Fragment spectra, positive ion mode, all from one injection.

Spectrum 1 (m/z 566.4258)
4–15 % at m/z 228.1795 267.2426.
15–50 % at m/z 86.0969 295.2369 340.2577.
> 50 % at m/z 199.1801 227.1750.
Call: [M+H]+ of C30H55N5O5; a weak lead is Viscumamide, CCC(C)C1NC(=O)C(CC(C)C)NC(=O)C(C(C)CC)NC(=O)C(CC(C)C)NC(=O)C(CC(C)C)NC1=O or something close to it. Likely class: Carboxylic acids and derivatives. It comes off at 569 s.
Structure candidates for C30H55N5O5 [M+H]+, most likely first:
  CC(C)CC1NC(=O)C(CC(C)C)NC(=O)C(CC(C)C)NC(=O)C(CC(C)C)NC(=O)C(CC(C)C)NC1=O 0.19
  Viscumamide, CCC(C)C1NC(=O)C(CC(C)C)NC(=O)C(C(C)CC)NC(=O)C(CC(C)C)NC(=O)C(CC(C)C)NC1=O 0.13
  Clavatustide C, CCC(C)C1NC(=O)C(CC(C)C)NC(=O)C(CC(C)C)NC(=O)C(CC(C)C)NC(=O)C(C(C)CC)NC1=O 0.07
  Cyclo-(L-Ile-Leu-Leu-Leu-Leu), CCC(C)C1NC(=O)C(CC(C)C)NC(=O)C(CC(C)C)NC(=O)C(CC(C)C)NC(=O)C(CC(C)C)NC1=O 0.07
  something else 0.54
Peaks:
  86.0969 C5H12N+
  199.1801 C11H23N2O+
  227.1750 C12H23N2O2+
  267.2426 C16H31N2O+
  295.2369 C17H31N2O2+
  340.2577 C18H34N3O3+

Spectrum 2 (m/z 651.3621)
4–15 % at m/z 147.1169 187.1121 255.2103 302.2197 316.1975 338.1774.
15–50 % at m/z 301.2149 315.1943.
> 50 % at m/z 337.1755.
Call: Tentative composition C40H52NaO6+. It comes off at 578 s.
Peaks:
  147.1169 C11H15+
  187.1121 C13H15O+
  255.2103 C19H27+
  337.1755 C20H26NaO3+

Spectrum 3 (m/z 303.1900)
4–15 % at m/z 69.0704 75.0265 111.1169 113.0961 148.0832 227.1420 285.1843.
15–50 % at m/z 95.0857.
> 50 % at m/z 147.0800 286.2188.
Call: Tentative composition C14H27N2O5+. This spectrum alone may not be enough to confirm it. It comes off at 583 s.
Peaks:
  69.0704 C5H9+
  95.0857 C7H11+
  111.1169 C8H15+
  113.0961 C7H13O+
  147.0800 C10H11O+

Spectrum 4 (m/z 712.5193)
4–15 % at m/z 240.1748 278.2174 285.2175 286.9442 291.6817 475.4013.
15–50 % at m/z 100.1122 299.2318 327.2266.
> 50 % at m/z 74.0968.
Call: By mass alone: 100.1122 C6H14N+, 74.0968 C4H12N+. It comes off at 621 s.

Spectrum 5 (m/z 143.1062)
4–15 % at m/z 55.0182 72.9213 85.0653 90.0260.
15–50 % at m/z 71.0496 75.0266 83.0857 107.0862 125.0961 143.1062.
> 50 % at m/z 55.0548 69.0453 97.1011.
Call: C8H15O2+; most likely C8H14O2 as [M+H]+. No structure assigned. It comes off at 634 s.
Structure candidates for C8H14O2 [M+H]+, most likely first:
  CCCC1CCCC(=O)O1 0.14
  Cyclohexyl acetate, CC(=O)OC1CCCCC1 0.07
  hex-2-enyl acetate, CCCC=CCOC(C)=O 0.03
  something else 0.76
Peaks:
  55.0182 C3H3O+ (C5H12O lost)
  55.0548 C4H7+ (C4H8O2 lost)
  83.0857 C6H11+ (C2H4O2 lost)
  85.0653 C5H9O+ (C3H6O lost)
  97.1011 C7H13+ (CH2O2 lost)
  107.0862 C8H11+ (2 H2O lost)
  125.0961 C8H13O+ (H2O lost)
  143.1062 C8H15O2+ precursor

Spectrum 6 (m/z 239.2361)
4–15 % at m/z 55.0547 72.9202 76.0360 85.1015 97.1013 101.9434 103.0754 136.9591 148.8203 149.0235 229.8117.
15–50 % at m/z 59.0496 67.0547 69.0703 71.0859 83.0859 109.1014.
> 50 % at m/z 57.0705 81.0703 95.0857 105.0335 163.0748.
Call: The ion is C16H31O+. Likely class: Fatty Acyls. It comes off at 674 s.
Peaks:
  55.0547 C4H7+
  57.0705 C4H9+
  59.0496 C3H7O+
  67.0547 C5H7+
  69.0703 C5H9+
  71.0859 C5H11+
  81.0703 C6H9+
  83.0859 C6H11+
  85.1015 C6H13+
  95.0857 C7H11+
  97.1013 C7H13+
  109.1014 C8H13+

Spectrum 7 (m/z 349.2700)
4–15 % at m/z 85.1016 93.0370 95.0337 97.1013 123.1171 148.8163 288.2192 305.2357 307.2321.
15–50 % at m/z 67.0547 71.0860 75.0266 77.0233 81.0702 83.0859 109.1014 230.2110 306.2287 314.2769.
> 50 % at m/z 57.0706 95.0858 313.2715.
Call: By mass alone: 123.1171 C9H15+, 109.1014 C8H13+, 97.1013 C7H13+, 95.0858 C7H11+, 85.1016 C6H13+, 83.0859 C6H11+, 81.0702 C6H9+, 77.0233 C2H5O3+, 71.0860 C5H11+, 67.0547 C5H7+, 57.0706 C4H9+. It comes off at 697 s.

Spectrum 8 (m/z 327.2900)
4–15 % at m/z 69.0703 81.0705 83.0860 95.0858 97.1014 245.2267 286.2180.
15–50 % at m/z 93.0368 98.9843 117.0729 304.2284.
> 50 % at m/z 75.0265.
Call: By mass alone: 97.1014 C7H13+, 95.0858 C7H11+, 83.0860 C6H11+, 81.0705 C6H9+, 69.0703 C5H9+. It comes off at 719 s.

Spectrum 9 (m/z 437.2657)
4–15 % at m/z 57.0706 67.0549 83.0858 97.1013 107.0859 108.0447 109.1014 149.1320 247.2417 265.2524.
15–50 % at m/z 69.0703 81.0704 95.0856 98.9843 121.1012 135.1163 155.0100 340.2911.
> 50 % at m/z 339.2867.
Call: The ion is C21H42O7P+. Likely class: Glycerophospholipids. It comes off at 858 s.
Peaks:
  57.0706 C4H9+
  67.0549 C5H7+
  69.0703 C5H9+
  81.0704 C6H9+
  83.0858 C6H11+
  95.0856 C7H11+
  97.1013 C7H13+
  98.9843 H4O4P+
  107.0859 C8H11+
  109.1014 C8H13+
  121.1012 C9H13+
  135.1163 C10H15+
  149.1320 C11H17+
  155.0100 C3H8O5P+
  247.2417 C18H31+
  265.2524 C18H33O+

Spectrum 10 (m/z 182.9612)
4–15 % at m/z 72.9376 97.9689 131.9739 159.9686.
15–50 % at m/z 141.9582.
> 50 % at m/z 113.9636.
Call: Likely inorganic or metal-containing ion. It comes off at 861 s.

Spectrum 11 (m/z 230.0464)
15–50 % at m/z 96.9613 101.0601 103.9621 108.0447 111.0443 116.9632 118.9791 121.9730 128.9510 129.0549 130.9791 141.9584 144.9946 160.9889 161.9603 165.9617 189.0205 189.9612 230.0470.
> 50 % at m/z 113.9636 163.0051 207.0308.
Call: Probably not a sample metabolite as such: iron adduct ion, FeC8H16NO3+. It comes off at 869 s.

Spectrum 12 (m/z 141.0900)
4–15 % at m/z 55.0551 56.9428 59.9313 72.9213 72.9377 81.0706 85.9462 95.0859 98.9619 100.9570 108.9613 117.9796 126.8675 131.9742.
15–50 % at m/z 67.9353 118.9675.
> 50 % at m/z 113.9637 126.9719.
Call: Tentative composition C8H13O2+. May be an in-source fragment. Some main peaks are unassigned, so the spectrum may be mixed. It comes off at 869 s.

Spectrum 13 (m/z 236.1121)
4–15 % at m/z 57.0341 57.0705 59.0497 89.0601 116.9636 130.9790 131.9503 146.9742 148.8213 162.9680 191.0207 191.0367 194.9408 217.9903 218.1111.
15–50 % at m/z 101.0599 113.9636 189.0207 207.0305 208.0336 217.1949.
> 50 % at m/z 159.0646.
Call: Likely triacetin, CC(=O)OCC(COC(C)=O)OC(C)=O or a close isomer (C9H14O6, [M+NH4]+). It comes off at 900 s.

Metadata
The study covers: Bacteria, Fungi
Mass spectrometer: Q Exactive Plus
This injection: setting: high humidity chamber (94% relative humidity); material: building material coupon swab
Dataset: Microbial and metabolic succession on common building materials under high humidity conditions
Tags: metabolomics, built environment
